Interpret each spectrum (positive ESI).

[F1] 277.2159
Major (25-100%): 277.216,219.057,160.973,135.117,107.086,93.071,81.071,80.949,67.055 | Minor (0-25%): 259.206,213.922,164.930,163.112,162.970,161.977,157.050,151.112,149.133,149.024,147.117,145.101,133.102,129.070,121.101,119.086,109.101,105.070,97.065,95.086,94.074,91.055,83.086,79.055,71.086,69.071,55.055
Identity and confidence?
The ion is C18H29O2+. (p = 0.97). Elutes at 232 s.
Peaks: 277.216: C18H29O2+ precursor; 259.206: C18H27O+; 163.112: C11H15O+; 151.112: C10H15O+; 149.133: C11H17+; 147.117: C11H15+; 145.101: C11H13+; 135.117: C10H15+; 133.102: C10H13+; 129.070: C10H9+; 121.101: C9H13+; 119.086: C9H11+; 109.101: C8H13+; 107.086: C8H11+; 105.070: C8H9+; 97.065: C6H9O+; 95.086: C7H11+; 93.071: C7H9+; 91.055: C7H7+; 83.086: C6H11+; 81.071: C6H9+; 79.055: C6H7+; 71.086: C5H11+; 69.071: C5H9+; 67.055: C5H7+; 55.055: C4H7+

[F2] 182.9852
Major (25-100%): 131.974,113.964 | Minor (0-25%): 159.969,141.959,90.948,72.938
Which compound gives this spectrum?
Reads as inorganic or metal-containing ion. (p = 0.80). Elutes at 232 s.

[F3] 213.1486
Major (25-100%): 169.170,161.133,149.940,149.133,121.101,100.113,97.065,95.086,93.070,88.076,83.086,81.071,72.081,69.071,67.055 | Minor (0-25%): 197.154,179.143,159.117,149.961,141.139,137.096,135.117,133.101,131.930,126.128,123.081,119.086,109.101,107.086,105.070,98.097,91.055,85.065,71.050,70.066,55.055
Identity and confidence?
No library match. No confident formula. Neutral losses: 3 H2O to 159.117, CH2O2 + H2O to 149.133. By mass alone: 161.133 C12H17+, 149.133 C11H17+, 137.096 C9H13O+, 135.117 C10H15+, 123.081 C8H11O+, 121.101 C9H13+, 109.101 C8H13+, 107.086 C8H11+, 97.065 C6H9O+, 95.086 C7H11+, 93.070 C7H9+, 85.065 C5H9O+, 83.086 C6H11+, 81.071 C6H9+, 71.050 C4H7O+. Elutes at 233 s.

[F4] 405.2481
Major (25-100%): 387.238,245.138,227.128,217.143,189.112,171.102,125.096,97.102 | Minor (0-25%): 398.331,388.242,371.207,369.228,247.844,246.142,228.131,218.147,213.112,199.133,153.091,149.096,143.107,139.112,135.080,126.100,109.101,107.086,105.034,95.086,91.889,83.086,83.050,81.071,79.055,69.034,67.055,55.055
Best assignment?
Best ion formula, uncertain: C20H37O8+. Elutes at 233 s.
Peaks: 387.238: C20H35O7+; 369.228: C20H33O6+; 245.138: C12H21O5+; 227.128: C12H19O4+; 217.143: C11H21O4+; 199.133: C11H19O3+; 189.112: C9H17O4+; 171.102: C9H15O3+; 153.091: C9H13O2+; 149.096: C10H13O+; 143.107: C8H15O2+; 139.112: C9H15O+; 135.080: C9H11O+; 125.096: C8H13O+; 109.101: C8H13+; 107.086: C8H11+; 105.034: C7H5O+; 97.102: C7H13+; 95.086: C7H11+; 83.086: C6H11+; 83.050: C5H7O+; 81.071: C6H9+; 79.055: C6H7+; 69.034: C4H5O+; 67.055: C5H7+; 55.055: C4H7+

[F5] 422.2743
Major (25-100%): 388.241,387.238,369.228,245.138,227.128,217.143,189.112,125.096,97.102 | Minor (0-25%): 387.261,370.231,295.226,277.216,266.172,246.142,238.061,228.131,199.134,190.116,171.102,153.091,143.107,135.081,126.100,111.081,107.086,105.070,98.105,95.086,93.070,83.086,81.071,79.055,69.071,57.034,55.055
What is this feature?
The ion is C20H40NO8+. Likely class: Fatty Acyls. (p = 1.00). Elutes at 233 s.
Peaks: 369.228: C20H33O6+; 277.216: C18H29O2+; 227.128: C12H19O4+; 217.143: C11H21O4+; 199.134: C11H19O3+; 189.112: C9H17O4+; 171.102: C9H15O3+; 153.091: C9H13O2+; 143.107: C8H15O2+; 135.081: C9H11O+; 125.096: C8H13O+; 111.081: C7H11O+; 107.086: C8H11+; 105.070: C8H9+; 97.102: C7H13+; 95.086: C7H11+; 93.070: C7H9+; 83.086: C6H11+; 81.071: C6H9+; 79.055: C6H7+; 69.071: C5H9+; 57.034: C3H5O+; 55.055: C4H7+

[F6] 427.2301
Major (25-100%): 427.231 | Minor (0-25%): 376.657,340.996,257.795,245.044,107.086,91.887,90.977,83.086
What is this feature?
The ion is C20H36NaO8+. A better scan would help confirm this. Elutes at 233 s.

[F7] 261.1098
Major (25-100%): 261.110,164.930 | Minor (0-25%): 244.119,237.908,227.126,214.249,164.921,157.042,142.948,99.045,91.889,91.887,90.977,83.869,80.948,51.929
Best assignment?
Reads as inorganic or metal-containing ion. (p = 0.80). Elutes at 236 s.

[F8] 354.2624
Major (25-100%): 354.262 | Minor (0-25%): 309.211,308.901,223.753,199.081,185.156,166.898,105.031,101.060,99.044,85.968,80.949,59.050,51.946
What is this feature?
Best ion formula, uncertain: C18H37NNaO4+. Another ion of the same compound would help confirm this. Elutes at 236 s.

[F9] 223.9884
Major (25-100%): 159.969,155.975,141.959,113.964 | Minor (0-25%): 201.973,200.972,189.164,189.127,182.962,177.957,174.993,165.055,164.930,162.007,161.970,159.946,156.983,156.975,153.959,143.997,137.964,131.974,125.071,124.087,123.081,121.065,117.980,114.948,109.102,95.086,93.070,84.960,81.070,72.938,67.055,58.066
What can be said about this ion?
Reads as inorganic or metal-containing ion. (p = 0.80). Elutes at 237 s.

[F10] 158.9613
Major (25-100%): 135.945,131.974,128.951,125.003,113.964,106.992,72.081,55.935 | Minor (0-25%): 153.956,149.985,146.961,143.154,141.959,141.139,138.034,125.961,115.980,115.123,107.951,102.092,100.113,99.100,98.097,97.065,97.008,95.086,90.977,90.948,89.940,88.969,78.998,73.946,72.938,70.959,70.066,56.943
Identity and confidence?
Reads as inorganic or metal-containing ion. (p = 0.80). Elutes at 238 s.

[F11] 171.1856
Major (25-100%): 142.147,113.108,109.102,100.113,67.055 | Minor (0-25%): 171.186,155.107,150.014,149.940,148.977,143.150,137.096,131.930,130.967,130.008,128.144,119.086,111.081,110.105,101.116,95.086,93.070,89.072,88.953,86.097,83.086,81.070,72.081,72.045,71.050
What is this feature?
Likely formula C10H22N2 ([M+H]+, ion C10H23N2+). (p = 0.85). Elutes at 239 s.
Peaks: 171.186: C10H23N2+ precursor; 128.144: C8H18N+; 113.108: C6H13N2+; 100.113: C6H14N+; 86.097: C5H12N+; 83.086: C6H11+; 72.081: C4H10N+; 67.055: C5H7+

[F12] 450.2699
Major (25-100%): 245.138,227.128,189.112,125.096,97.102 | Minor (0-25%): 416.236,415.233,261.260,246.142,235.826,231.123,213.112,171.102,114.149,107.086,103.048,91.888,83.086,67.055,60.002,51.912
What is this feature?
Best ion formula, uncertain: C21H40NO9+. Elutes at 240 s.
Peaks: 415.233: C21H35O8+; 245.138: C12H21O5+; 231.123: C11H19O5+; 227.128: C12H19O4+; 213.112: C11H17O4+; 189.112: C9H17O4+; 171.102: C9H15O3+; 125.096: C8H13O+; 107.086: C8H11+; 97.102: C7H13+; 83.086: C6H11+; 67.055: C5H7+

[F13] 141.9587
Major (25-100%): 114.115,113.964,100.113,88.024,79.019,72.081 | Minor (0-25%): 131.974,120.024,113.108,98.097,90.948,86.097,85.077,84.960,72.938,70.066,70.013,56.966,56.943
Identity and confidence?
Reads as iron adduct ion (FeC3H4NO2+). A better scan would help confirm this. (p = 0.95). Elutes at 241 s.

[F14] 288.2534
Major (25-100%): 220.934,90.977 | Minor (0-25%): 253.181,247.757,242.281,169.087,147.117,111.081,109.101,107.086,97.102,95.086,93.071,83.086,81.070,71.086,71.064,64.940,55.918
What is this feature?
Best ion formula, uncertain: C16H34NO3+. A better scan would help confirm this. Much of the strong signal is not assigned to this ion. Elutes at 241 s.

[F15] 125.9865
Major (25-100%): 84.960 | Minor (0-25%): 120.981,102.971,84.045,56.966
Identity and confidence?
Reads as calcium adduct ion (CaC3H4NO2+). (p = 0.65). Elutes at 242 s.

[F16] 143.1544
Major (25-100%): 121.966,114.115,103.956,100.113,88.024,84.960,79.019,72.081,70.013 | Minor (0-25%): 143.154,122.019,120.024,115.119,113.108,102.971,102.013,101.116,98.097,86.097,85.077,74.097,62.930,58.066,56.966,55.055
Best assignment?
Likely formula C8H18N2 ([M+H]+, ion C8H19N2+). Much of the strong signal is not assigned to this ion. Elutes at 242 s.

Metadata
Species: Homo sapiens
Instrument: Q Exactive
Study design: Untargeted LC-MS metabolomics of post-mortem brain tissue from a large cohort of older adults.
Sample: material: brain tissue
Project: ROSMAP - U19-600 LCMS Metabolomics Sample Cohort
